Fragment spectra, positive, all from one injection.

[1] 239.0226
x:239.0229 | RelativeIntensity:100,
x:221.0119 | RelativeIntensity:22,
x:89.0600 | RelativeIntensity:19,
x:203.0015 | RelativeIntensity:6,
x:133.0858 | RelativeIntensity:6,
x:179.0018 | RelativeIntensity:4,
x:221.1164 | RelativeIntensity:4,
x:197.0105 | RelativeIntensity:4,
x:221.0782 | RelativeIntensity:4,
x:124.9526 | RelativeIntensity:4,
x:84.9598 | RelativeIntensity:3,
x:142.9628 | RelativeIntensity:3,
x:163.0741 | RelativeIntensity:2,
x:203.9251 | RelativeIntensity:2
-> Neutral losses: H2O to 221.0119, 2 H2O to 203.0015, C2H4O2 to 179.0018. Fragments with one fitting formula: 89.0600 C4H9O2+. Commonly read as 89.0600 (polyethylene glycol unit), though other structures fit. Retention time: 77 s.

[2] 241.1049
x:241.1051 | RelativeIntensity:100 | ann:C10H18NaO5+ (precursor),
x:223.0947 | RelativeIntensity:14 | ann:C10H16NaO4+ loss of H2O,
x:181.0851 | RelativeIntensity:5,
x:99.0442 | RelativeIntensity:5 | ann:C5H7O2+ loss of C5H11NaO3,
x:68.9845 | RelativeIntensity:3,
x:82.8684 | RelativeIntensity:3
-> Tentative composition C10H18NaO5+. (p = 0.84). Retention time: 85 s.

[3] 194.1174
x:194.1176 | RelativeIntensity:100 | ann:C11H16NO2+ (precursor),
x:135.0441 | RelativeIntensity:44 | ann:C8H7O2+ loss of C3H9N,
x:58.0656 | RelativeIntensity:12 | ann:C3H8N+ loss of C8H8O2,
x:107.0491 | RelativeIntensity:2 | ann:C7H7O+ loss of C4H9NO,
x:56.9652 | RelativeIntensity:2,
x:189.0436 | RelativeIntensity:2,
x:148.0750 | RelativeIntensity:1,
x:94.8779 | RelativeIntensity:1,
x:175.1567 | RelativeIntensity:1
-> Ion C11H16NO2+, likely [M]+ of C11H16NO2; structure open. (p = 0.88). Retention time: 77 s.
Ranked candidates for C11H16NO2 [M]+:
  (4-carboxyphenyl)methyl-trimethylazanium, C[N+](C)(C)Cc1ccc(C(=O)O)cc1, p=0.51
  (3-carboxyphenyl)methyl-trimethylazanium, C[N+](C)(C)Cc1cccc(C(=O)O)c1, p=0.06
  not listed, p=0.43

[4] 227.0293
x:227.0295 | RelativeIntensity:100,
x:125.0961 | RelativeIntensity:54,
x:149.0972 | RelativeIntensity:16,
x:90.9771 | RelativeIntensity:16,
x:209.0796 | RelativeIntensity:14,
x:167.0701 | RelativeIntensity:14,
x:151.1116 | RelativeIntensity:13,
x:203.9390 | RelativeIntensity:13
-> Not annotated. Retention time: 83 s.

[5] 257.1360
x:257.1360 | RelativeIntensity:100 | ann:C11H22NaO5+ (precursor),
x:183.0993 | RelativeIntensity:64 | ann:C8H16NaO3+ loss of C3H6O2,
x:239.0230 | RelativeIntensity:29,
x:239.1269 | RelativeIntensity:9,
x:221.0121 | RelativeIntensity:5,
x:239.0594 | RelativeIntensity:4,
x:161.1112 | RelativeIntensity:3,
x:68.1017 | RelativeIntensity:2,
x:224.0238 | RelativeIntensity:2,
x:60.0454 | RelativeIntensity:2,
x:58.9128 | RelativeIntensity:2
-> Composition C11H22NaO5+; not identified further. A better scan would help confirm this. (p = 0.95). Retention time: 80 s.
Ranked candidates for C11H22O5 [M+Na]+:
  Xylarioic acid B, CCC(C)C(O)C(C)(O)C(O)C(C)C(=O)O, p=0.13
  Methyl 3,7,9-trihydroxydecanoate, COC(=O)CC(O)CCCC(O)CC(C)O, p=0.09
  not listed, p=0.78

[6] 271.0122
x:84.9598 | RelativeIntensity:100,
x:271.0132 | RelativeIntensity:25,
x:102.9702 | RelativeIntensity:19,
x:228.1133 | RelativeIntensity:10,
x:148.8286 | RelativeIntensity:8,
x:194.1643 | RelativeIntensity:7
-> Likely inorganic or metal-containing ion. A better scan would help confirm this. (p = 0.78). Retention time: 89 s.

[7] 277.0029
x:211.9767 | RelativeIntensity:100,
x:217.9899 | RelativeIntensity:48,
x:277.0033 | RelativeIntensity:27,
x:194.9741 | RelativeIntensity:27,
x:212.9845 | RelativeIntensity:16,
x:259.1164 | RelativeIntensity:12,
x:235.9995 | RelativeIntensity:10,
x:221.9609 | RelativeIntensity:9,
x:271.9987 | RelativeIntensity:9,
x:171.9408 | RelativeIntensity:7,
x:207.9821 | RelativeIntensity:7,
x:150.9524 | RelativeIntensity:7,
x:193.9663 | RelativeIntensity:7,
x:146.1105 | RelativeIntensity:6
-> Likely inorganic or metal-containing ion. (p = 0.80). Retention time: 76 s.

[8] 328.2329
x:283.1753 | RelativeIntensity:100 | ann:C12H27O7+ loss of C2H7N,
x:89.0598 | RelativeIntensity:97 | ann:C4H9O2+,
x:133.0860 | RelativeIntensity:76 | ann:C6H13O3+ loss of C8H21NO4,
x:177.1122 | RelativeIntensity:28 | ann:C8H17O4+ loss of C6H17NO3,
x:328.2332 | RelativeIntensity:6 | ann:C14H34NO7+ (precursor),
x:195.1224 | RelativeIntensity:5 | ann:C8H19O5+ loss of C6H15NO2,
x:239.1495 | RelativeIntensity:5 | ann:C10H23O6+ loss of C4H11NO,
x:107.0705 | RelativeIntensity:5 | ann:C4H11O3+,
x:87.0444 | RelativeIntensity:3,
x:103.0391 | RelativeIntensity:3,
x:151.0966 | RelativeIntensity:2
-> [M+NH4]+ of C14H30O7; best candidate, uncertain: CCOCCOCCOCCOCCOCCOCCO. (p = 0.63). Retention time: 87 s.
Ranked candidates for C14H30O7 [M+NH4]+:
  CCOCCOCCOCCOCCOCCOCCO, p=0.63
  not listed, p=0.37

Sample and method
Source: Homo sapiens
MS platform: Q Exactive
Sample: material: feces swab; time: day 4; clinical group: Staphylococcus aureus device infection; treatment: bacteriophage therapy with antibiotics; extract: ethanol-water (9:1); method: C18 reverse phase, positive ESI, Q Exactive
Study: Bacteriophage
